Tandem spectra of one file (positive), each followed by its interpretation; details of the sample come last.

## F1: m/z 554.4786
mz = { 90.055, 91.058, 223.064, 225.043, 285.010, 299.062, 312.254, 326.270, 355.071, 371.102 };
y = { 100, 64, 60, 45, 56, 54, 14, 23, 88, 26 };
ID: Reads as siloxane background ion. (p = 0.95). It comes off at 11.2 min.

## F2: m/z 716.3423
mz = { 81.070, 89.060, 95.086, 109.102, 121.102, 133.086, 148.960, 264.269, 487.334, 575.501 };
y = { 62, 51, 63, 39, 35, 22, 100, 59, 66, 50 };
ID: By mass alone: 133.086 C6H13O3+, 121.102 C9H13+, 109.102 C8H13+, 95.086 C7H11+, 89.060 C4H9O2+, 81.070 C6H9+. It comes off at 11.3 min.

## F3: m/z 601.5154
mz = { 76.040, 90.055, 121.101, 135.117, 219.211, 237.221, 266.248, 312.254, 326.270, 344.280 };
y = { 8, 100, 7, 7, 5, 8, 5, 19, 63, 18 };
ion = ["C2H6NO2+", "C3H8NO2+", "C9H13+", "C10H15+", "C16H27+", "C16H29O+", "C17H32NO+", "C18H34NO3+", "C19H36NO3+", "C19H38NO4+"]
ID: Best ion formula, uncertain: C34H69N2O6+. Another ion of the same compound would help confirm this. (p = 0.83). It comes off at 11.8 min.

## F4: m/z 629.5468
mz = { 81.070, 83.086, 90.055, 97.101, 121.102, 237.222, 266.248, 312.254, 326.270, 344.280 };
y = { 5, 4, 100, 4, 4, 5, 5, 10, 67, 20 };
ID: Tentative formulas, best first: C36H73N2O6+, score 0.76. If C36H73N2O6+: fragment formulas: 344.280 C19H38NO4+, 326.270 C19H36NO3+, 312.254 C18H34NO3+, 266.248 C17H32NO+, 237.222 C16H29O+, 121.102 C9H13+, 90.055 C3H8NO2+, 83.086 C6H11+, 81.070 C6H9+. It comes off at 11.8 min.

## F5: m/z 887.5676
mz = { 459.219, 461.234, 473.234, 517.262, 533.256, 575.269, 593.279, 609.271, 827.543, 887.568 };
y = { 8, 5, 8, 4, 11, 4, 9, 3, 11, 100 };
ion = ["", "", "", "", "C33H33N4O3+", "C37H37NO5+•", "C37H39NO6+•", "C35H37N4O6+", "", "precursor"]
ID: Best ion formula, uncertain: C55H75N4O6+. Class: Tetrapyrroles and derivatives. (p = 0.58). It comes off at 11.9 min.

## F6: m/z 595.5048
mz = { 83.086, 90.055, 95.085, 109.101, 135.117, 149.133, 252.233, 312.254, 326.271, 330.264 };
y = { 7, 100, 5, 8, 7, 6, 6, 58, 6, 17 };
ion = ["C6H11+", "C3H8NO2+", "C7H11+", "C8H13+", "C10H15+", "C11H17+", "C16H30NO+", "C18H34NO3+", "", "C18H36NO4+"]
ID: Best ion formula, uncertain: C35H67N2O5+. (p = 0.65). It comes off at 11.9 min.

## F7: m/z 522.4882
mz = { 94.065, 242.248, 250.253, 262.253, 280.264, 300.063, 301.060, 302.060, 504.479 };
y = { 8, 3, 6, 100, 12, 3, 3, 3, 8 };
ion = ["C6H8N+", "", "C17H32N+", "C18H32N+", "C18H34NO+", "", "", "", "C33H62NO2+ loss of H2O"]
ID: A weak lead: Cer 33:2;O2, C33H63NO3, [M+H]+. (p = 0.67). It comes off at 12.1 min.

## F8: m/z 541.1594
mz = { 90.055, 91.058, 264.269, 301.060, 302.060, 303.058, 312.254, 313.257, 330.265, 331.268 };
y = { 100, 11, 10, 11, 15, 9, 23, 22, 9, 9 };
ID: By mass alone: 90.055 C3H8NO2+. It comes off at 12.1 min.

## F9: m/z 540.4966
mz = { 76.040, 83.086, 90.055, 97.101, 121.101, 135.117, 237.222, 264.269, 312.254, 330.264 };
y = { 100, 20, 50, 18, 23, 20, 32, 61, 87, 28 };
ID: By mass alone: 135.117 C10H15+, 121.101 C9H13+, 97.101 C7H13+, 90.055 C3H8NO2+, 83.086 C6H11+, 76.040 C2H6NO2+. It comes off at 12.2 min.

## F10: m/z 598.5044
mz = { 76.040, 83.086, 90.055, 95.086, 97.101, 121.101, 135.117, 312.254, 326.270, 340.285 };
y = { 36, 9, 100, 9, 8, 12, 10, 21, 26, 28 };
ion = ["C2H6NO2+", "C6H11+", "C3H8NO2+", "C7H11+", "C7H13+", "C9H13+", "C10H15+", "C18H34NO3+", "C19H36NO3+", "C20H38NO3+"]
ID: C35H68NO6+; most likely C35H67NO6 as [M+H]+. No structure assigned. Class: Carboxylic acids and derivatives. (p = 0.83). It comes off at 12.3 min.

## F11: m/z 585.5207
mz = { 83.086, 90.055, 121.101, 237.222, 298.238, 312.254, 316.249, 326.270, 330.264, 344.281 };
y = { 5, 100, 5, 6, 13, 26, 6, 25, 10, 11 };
ion = ["C6H11+", "C3H8NO2+", "C9H13+", "C16H29O+", "C17H32NO3+", "C18H34NO3+", "C17H34NO4+", "C19H36NO3+", "C18H36NO4+", "C19H38NO4+"]
ID: [M+NH4]+ of C34H65NO5; a weak lead is CCCCCCCCCCCCCC(CC(=O)NCC(=O)O)OC(=O)CCCCCCCCCCCCC(C)C or something close to it. Class: Carboxylic acids and derivatives. (p = 0.51). It comes off at 12.4 min.

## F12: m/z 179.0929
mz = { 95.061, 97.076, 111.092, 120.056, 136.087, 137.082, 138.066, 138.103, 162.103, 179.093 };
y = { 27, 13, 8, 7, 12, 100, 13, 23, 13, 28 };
ion = ["C5H7N2+ loss of C3H4N2O", "C5H9N2+ loss of C3H2N2O", "C6H11N2+ loss of C2N2O", "C6H6N3+ loss of C2H5NO", "C7H10N3+ loss of HNCO", "C6H9N4+ loss of C2H2O", "C6H8N3O+ loss of C2H3N", "", "", "precursor"]
ID: C8H11N4O+; most likely C8H10N4O as [M+H]+. No structure assigned. (p = 0.81). It comes off at 12.9 min.

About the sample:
Source given for the study: environmental samples
Mass spectrometer: Q Exactive
Material: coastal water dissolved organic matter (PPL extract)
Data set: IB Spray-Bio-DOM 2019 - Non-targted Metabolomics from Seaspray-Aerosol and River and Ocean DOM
